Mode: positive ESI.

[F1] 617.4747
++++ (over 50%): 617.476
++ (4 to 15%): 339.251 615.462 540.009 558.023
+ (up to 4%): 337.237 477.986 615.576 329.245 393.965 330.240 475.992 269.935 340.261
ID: Ion formula probably C36H66NaO6+. A better scan would help confirm this. RT = 5.8 min

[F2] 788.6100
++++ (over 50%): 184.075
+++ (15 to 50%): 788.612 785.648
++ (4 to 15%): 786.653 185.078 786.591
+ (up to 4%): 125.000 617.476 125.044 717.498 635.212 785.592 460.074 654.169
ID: Composition C44H85NO8P+; not identified further. Class: Glycerophospholipids. What was isolated is the M+2 isotope of that ion. RT = 5.9 min

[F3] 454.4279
++++ (over 50%): 436.414 [C28H54NO2+ (loss of H2O)] 166.123 [C10H16NO+] 454.428 [C28H56NO3+ precursor]
+++ (15 to 50%): 184.137 138.127 [C9H16N+] 437.423 270.324
++ (4 to 15%): 413.265 85.101 [C6H13+] 408.420 [C27H54NO+ (loss of CH2O2)] 81.072 [C6H9+] 253.878 438.425 388.718
ID: Ion formula probably C28H56NO3+. RT = 5.9 min

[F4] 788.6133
++++ (over 50%): 184.075 [C5H15NO4P+]
+++ (15 to 50%): 788.621 [C44H87NO8P+ precursor]
++ (4 to 15%): 786.599 786.665 785.653
+ (up to 4%): 190.907 619.491 620.503
ID: Probably PC 36:1, C44H86NO8P, as [M+H]+. RT = 5.9 min

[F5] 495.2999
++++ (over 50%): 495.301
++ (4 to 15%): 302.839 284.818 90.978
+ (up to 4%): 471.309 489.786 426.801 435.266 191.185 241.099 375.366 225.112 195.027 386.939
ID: Composition C29H45NaO3P+; not identified further. Another ion of the same compound would help confirm this. RT = 5.9 min

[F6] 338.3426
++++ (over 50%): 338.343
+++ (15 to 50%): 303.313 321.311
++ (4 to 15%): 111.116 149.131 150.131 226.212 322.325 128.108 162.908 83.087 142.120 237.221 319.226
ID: Ion formula probably C22H44NO+. RT = 5.9 min

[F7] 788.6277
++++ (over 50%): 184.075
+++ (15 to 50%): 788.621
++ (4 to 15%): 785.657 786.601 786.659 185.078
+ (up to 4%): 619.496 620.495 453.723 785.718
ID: Ion C44H87NO8P+, likely [M+H]+ of C44H86NO8P; structure open. Class: Glycerophospholipids. A better scan would help confirm this. RT = 5.9 min

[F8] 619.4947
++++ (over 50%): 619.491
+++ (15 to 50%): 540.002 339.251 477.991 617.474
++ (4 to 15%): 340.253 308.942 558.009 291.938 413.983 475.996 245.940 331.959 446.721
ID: Ion formula probably C36H68NaO6+. Another ion of the same compound would help confirm this. RT = 5.9 min

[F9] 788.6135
++++ (over 50%): 184.074 [C5H15NO4P+]
+++ (15 to 50%): 788.615 [C44H87NO8P+ precursor]
++ (4 to 15%): 619.491 785.656 284.812 339.250 452.730
+ (up to 4%): 185.080 620.489 786.622 184.224 190.902 162.906 715.415
ID: Ion C44H87NO8P+, likely [M+H]+ of C44H86NO8P; structure open. Class: Glycerophospholipids. RT = 5.9 min

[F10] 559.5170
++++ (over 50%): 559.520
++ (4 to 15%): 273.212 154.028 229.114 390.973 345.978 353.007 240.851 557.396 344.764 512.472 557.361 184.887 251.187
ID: Ion formula probably C34H68N2NaO2+. Another ion of the same compound would help confirm this. RT = 6.0 min

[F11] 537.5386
++++ (over 50%): 282.280 [C18H36NO+] 537.537 [C34H69N2O2+ precursor] 299.307 [C18H39N2O+] 281.300 [C18H37N2+]
+++ (15 to 50%): 283.282 300.308
++ (4 to 15%): 535.249 190.903 505.147 535.438 417.787 370.392 458.996 175.033
ID: Ion formula probably C34H69N2O2+. RT = 6.0 min.
Possible structures for C34H68N2O2 [M+H]+ (probability): N-[2-(hexadecanoylamino)ethyl]hexadecanamide, CCCCCCCCCCCCCCCC(=O)NCCNC(=O)CCCCCCCCCCCCCCC (0.39); 2-hexyl-N-[2-(2-hexyldecanoylamino)ethyl]decanamide, CCCCCCCCC(CCCCCC)C(=O)NCCNC(=O)C(CCCCCC)CCCCCCCC (0.06); something else (0.55)

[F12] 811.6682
++++ (over 50%): 184.074 [C5H15NO4P+]
+++ (15 to 50%): 811.666 [C47H92N2O6P+ precursor]
++ (4 to 15%): 146.983 [C4H4O4P+] 809.559 185.085 641.492 [C37H70O6P+ (loss of C10H22N2)] 751.524 809.607 605.553 437.202 416.979 451.993 190.904 637.391
ID: Ion formula probably C47H92N2O6P+. RT = 6.0 min

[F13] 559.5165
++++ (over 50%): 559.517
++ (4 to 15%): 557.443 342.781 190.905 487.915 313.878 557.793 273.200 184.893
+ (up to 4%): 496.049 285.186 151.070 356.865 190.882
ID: Ion formula probably C34H68N2NaO2+. Another ion of the same compound would help confirm this. RT = 6.0 min

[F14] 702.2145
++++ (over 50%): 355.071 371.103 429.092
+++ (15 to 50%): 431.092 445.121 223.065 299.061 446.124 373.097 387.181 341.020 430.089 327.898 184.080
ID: Reads as siloxane background ion. A better scan would help confirm this. RT = 6.1 min

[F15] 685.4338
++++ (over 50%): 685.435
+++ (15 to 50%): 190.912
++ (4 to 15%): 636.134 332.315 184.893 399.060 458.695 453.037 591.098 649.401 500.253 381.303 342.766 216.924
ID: Ion formula probably C42H63NaO4P+. Another ion of the same compound would help confirm this. RT = 6.1 min

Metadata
Sample origin: Homo sapiens
Acquired on: maXis
Preparation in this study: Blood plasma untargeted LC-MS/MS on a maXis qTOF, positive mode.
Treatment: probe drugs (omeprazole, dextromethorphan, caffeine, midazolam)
Clinical group: after antibiotics
Material: blood plasma
Method: LC-MS/MS positive mode maXis
Time: 360 min after dosing
Dataset: INN - Drug Metabolism Blood
Tags: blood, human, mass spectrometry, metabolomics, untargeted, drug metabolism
